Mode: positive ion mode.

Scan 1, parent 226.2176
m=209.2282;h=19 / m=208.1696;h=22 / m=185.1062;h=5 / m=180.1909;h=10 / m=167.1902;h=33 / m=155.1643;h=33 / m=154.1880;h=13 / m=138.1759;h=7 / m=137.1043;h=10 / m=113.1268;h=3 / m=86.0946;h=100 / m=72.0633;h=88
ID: Ion formula probably C14H28NO+. A better scan would help confirm this. Much of the strong signal is not assigned to this ion. Retention 28.5 min.

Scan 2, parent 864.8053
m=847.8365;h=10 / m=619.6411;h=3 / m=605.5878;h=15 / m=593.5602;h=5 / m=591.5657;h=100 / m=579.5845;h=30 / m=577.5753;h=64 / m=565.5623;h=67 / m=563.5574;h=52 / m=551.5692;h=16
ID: Ion formula probably C54H106NO6+. A better scan would help confirm this. Retention 28.5 min.

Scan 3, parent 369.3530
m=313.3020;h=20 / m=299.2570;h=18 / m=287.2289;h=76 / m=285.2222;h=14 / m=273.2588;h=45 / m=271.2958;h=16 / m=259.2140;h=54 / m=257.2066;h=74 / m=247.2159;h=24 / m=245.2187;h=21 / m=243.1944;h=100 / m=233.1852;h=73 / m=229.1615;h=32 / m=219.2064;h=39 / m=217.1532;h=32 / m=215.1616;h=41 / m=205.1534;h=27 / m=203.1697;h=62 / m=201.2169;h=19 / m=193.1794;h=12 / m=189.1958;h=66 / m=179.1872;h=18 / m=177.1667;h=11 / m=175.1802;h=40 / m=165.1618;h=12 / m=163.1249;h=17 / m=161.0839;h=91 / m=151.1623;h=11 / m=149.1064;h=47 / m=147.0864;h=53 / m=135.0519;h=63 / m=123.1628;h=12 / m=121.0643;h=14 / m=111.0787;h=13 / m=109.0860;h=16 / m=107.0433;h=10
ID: Ion formula C27H45+; adduct and structure open. A better scan would help confirm this. Much of the strong signal is not assigned to this ion. Retention 28.6 min.

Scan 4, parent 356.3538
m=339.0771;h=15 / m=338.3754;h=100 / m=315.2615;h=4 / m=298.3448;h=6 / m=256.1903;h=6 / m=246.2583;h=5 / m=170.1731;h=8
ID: Ion formula C22H46NO2+; adduct and structure open. Much of the strong signal is not assigned to this ion. Retention 28.5 min.

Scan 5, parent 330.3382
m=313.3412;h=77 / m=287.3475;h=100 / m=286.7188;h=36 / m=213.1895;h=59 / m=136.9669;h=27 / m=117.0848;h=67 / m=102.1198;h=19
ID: Ion formula probably C20H44NO2+. Much of the strong signal is not assigned to this ion. Retention 28.4 min.

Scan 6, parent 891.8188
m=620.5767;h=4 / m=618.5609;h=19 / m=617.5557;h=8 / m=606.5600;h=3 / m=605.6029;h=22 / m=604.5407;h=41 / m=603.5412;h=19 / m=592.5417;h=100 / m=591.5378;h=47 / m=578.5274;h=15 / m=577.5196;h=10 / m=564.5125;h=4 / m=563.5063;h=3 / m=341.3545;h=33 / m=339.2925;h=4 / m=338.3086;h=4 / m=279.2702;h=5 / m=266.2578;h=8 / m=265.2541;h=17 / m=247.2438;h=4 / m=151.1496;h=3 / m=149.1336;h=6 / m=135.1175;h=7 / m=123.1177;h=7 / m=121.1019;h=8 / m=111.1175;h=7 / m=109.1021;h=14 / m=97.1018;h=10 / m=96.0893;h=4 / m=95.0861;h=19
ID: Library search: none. No confident formula. Small ions: 149.1336 C11H17+, 135.1175 C10H15+, 123.1177 C9H15+, 121.1019 C9H13+, 111.1175 C8H15+, 109.1021 C8H13+, 97.1018 C7H13+, 95.0861 C7H11+. Retention 28.4 min.

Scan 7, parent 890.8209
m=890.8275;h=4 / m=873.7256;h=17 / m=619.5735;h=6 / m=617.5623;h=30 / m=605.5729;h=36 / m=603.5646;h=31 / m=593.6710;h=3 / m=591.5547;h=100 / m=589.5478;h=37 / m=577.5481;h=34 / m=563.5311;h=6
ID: Ion formula probably C56H108NO6+. Retention 28.5 min.

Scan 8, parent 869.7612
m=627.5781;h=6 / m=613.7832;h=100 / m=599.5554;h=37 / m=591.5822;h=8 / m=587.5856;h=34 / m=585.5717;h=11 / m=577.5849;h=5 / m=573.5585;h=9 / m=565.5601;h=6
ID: Ion formula probably C56H101O6+. A better scan would help confirm this. Much of the strong signal is not assigned to this ion. Retention 28.4 min.

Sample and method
Source: Homo sapiens
Acquired on: LTQ Orbitrap Velos
Time: 48 h
Treatment: viral protein orf7b plasmid
Strain: HEK293T
Material: cells
Project: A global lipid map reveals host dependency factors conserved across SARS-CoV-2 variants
